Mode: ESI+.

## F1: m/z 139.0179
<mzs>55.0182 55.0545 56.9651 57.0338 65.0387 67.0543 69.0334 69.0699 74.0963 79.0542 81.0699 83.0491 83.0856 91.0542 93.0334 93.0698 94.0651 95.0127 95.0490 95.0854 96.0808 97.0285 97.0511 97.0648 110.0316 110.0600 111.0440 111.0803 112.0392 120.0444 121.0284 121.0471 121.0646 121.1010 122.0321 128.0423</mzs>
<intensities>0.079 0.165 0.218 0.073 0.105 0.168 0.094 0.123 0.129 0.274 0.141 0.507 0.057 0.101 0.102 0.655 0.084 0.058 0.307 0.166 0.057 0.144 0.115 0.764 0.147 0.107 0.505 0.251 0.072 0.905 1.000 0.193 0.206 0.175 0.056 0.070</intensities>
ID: By mass alone: 65.0387 C5H5+, 57.0338 C3H5O+, 55.0545 C4H7+. Observed at 2.9 min.

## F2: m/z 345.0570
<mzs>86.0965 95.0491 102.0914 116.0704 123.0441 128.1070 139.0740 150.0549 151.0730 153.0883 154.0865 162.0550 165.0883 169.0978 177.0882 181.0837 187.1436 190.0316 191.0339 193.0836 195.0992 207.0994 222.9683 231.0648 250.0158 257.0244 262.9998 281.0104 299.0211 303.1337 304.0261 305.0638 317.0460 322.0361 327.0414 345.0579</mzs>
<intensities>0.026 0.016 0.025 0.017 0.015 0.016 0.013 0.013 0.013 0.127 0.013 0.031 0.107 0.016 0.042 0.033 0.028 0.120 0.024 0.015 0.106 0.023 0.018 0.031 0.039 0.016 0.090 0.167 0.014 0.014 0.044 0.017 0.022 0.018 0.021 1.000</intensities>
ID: By mass alone: 128.1070 C7H14NO+, 123.0441 C7H7O2+, 116.0704 C5H10NO2+, 102.0914 C5H12NO+, 95.0491 C6H7O+, 86.0965 C5H12N+. Commonly read as 86.0965 (leucine or isoleucine immonium), though other structures fit. Observed at 2.9 min.

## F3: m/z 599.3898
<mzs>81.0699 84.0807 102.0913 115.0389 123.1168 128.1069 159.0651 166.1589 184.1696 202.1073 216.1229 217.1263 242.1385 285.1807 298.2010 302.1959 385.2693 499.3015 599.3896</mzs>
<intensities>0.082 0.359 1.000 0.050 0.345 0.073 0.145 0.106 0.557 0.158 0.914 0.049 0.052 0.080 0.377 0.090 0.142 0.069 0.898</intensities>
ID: Tentative formulas, best first: C31H55N2O9+ (97% of fragment height). Under C31H55N2O9+: assigned ions: 499.3015 C25H43N2O8+, 385.2693 C20H37N2O5+, 302.1959 C15H28NO5+, 298.2010 C16H28NO4+, 285.1807 C14H25N2O4+, 242.1385 C12H20NO4+, 216.1229 C10H18NO4+, 202.1073 C9H16NO4+, 184.1696 C11H22NO+, 166.1589 C11H20N+, 159.0651 C7H11O4+, 128.1069 C7H14NO+, 123.1168 C9H15+, 115.0389 C5H7O3+, 102.0913 C5H12NO+, 84.0807 C5H10N+, 81.0699 C6H9+. Observed at 2.9 min.

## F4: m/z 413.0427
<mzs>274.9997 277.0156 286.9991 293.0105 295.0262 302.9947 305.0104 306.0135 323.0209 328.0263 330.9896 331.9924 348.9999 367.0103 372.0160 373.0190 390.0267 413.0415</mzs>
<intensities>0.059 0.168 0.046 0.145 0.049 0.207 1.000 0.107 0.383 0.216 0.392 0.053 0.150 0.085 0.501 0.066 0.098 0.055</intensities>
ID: Probably not a sample metabolite as such: iron adduct ion, FeC18H17N2O6+. Confidence 0.66. Observed at 2.9 min.

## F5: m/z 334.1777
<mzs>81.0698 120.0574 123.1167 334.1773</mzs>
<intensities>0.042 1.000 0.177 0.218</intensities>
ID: Ion C16H29ClNO4+, likely [M+H]+ of C16H28ClNO4; structure open. Confidence 0.76. Observed at 2.9 min.
Ranked candidates for C16H28ClNO4 [M+H]+: 0.14 CC1(C)CC(OC(=O)CCCC(=O)O)CC(C)(C)N1CCCl (in silico) | 0.86 other
Peaks: 81.0698 C6H9+ | 120.0574 C5H11ClN+ | 123.1167 C9H15+ | 334.1773 C16H29ClNO4+ precursor

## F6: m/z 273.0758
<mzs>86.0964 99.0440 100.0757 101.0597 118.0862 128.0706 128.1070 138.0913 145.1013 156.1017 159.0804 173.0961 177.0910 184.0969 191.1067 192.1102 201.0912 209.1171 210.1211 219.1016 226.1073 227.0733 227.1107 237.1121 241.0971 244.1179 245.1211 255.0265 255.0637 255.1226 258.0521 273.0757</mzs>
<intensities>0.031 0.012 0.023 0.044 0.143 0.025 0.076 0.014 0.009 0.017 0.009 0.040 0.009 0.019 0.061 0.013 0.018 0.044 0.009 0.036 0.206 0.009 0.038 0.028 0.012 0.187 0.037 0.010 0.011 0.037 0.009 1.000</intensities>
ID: By mass alone: 156.1017 C8H14NO2+, 138.0913 C8H12NO+, 128.1070 C7H14NO+, 128.0706 C6H10NO2+, 118.0862 C5H12NO2+, 101.0597 C5H9O2+, 100.0757 C5H10NO+, 99.0440 C5H7O2+, 86.0964 C5H12N+. Observed at 2.9 min.

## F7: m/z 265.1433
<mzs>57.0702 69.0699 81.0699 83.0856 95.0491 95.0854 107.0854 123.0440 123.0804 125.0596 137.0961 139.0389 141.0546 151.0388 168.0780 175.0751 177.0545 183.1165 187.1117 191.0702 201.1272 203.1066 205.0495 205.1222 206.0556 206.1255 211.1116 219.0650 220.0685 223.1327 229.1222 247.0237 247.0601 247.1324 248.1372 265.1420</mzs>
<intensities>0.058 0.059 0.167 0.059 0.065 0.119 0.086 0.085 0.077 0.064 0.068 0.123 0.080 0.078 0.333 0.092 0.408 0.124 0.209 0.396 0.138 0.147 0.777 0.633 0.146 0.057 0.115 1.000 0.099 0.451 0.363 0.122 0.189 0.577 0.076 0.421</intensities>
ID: Ion C15H21O4+, likely [M+H]+ of C15H20O4; structure open. Confidence 0.88. Observed at 2.9 min.
Peaks: 57.0702 C4H9+ | 69.0699 C5H9+ | 81.0699 C6H9+ | 83.0856 C6H11+ | 95.0491 C6H7O+ | 95.0854 C7H11+ | 107.0854 C8H11+ | 123.0440 C7H7O2+ | 123.0804 C8H11O+ | 125.0596 C7H9O2+ | 137.0961 C9H13O+ | 139.0389 C7H7O3+ | 141.0546 C7H9O3+ | 151.0388 C8H7O3+ | 168.0780 C9H12O3+• | 175.0751 C11H11O2+ | 177.0545 C10H9O3+ | 183.1165 C14H15+ | 187.1117 C13H15O+ | 191.0702 C11H11O3+ | 201.1272 C14H17O+ | 203.1066 C13H15O2+ | 205.1222 C13H17O2+ | 211.1116 C15H15O+ | 223.1327 C13H19O3+ | 229.1222 C15H17O2+ | 247.1324 C15H19O3+ | 265.1420 C15H21O4+ precursor

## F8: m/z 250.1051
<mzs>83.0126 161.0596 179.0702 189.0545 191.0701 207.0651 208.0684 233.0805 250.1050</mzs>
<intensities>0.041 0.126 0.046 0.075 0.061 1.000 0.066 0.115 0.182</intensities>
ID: Best ion formula, uncertain: C11H17NNaO4+. This scan alone may not settle the call. Some main peaks are unassigned, so the spectrum may be mixed. Observed at 2.9 min.

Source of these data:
Species: Alternaria
Instrument: Q Exactive
This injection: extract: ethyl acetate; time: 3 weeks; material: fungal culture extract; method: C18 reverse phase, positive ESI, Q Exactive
Dataset: Chemical and Genetic Fungal Diversity
Keywords: LCMS, ALTERNARIA
Accession: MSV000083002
